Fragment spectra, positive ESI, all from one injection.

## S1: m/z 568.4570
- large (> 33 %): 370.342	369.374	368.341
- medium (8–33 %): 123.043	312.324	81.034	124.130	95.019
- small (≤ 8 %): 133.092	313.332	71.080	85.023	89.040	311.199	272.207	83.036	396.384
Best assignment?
Ion formula probably C33H62NO6+. Confidence 0.59. Observed at 20.2 min.
Assigned peaks: 81.034 = C5H5O+ | 123.043 = C7H7O2+ | 311.199 = C21H27O2+ | 312.324 = C20H42NO+

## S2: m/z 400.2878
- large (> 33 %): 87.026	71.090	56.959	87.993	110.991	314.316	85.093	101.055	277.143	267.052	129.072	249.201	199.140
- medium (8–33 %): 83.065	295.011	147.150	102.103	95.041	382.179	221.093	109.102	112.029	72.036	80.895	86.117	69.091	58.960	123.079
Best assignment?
No annotation. Observed at 20.2 min.

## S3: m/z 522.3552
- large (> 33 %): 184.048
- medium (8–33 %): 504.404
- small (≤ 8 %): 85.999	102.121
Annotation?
Composition C26H53NO7P+; not identified further. Class: Glycerophospholipids. This scan alone may not settle the call. Confidence 0.97. Observed at 20.2 min.

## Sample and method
Species: Homo sapiens
MS platform: Orbitrap Eclipse
Method: MS/MS in quadrupole linear ion trap
Material: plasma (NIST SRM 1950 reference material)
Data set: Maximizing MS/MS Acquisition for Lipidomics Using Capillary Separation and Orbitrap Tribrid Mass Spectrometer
Keywords: lipidomics, nanoLC, tribrid instrument
